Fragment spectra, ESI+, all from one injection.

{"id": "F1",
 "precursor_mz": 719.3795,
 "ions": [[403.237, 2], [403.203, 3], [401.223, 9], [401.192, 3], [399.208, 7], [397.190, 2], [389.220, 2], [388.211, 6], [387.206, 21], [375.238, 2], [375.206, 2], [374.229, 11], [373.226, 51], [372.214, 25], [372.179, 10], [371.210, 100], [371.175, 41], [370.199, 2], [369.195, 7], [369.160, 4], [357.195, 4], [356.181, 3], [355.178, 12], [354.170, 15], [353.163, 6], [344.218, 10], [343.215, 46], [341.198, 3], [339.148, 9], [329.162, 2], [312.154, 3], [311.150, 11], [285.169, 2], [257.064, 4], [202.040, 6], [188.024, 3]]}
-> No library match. Formula candidates: C34H59N2O12S+ 0.22. Observed at 4.1 min.

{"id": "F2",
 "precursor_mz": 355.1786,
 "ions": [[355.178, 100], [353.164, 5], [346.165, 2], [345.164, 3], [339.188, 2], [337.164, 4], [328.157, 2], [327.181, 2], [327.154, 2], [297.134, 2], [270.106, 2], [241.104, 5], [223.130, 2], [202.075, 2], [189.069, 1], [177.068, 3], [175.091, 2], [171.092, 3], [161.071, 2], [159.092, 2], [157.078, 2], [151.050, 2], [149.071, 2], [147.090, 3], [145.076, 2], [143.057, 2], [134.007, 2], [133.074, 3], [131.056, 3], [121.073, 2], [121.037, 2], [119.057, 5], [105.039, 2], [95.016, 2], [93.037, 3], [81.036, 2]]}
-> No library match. No formula scored well. Observed at 4.1 min.

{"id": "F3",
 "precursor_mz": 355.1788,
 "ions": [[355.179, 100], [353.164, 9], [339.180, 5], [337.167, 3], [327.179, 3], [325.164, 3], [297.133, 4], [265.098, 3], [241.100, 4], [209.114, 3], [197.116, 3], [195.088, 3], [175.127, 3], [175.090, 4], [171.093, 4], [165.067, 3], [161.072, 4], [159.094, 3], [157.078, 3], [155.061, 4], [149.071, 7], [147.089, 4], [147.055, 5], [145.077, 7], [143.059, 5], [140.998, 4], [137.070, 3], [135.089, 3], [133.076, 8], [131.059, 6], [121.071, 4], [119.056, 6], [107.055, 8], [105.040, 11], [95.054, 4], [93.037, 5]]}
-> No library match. No formula scored well. Losses from the precursor: H2O to 337.167. Observed at 4.1 min.

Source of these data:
Organism or sample type: Sarcophyton glaucum
MS platform: maXis
Method: C18 reverse phase, ESI positive, maXis
Material: soft coral, dried
Setting: marine, 5-30 m depth
Extract: dichloromethane-methanol (1:1)
Project: Indonesian Marine Soft Coral in Sabang Island 2020
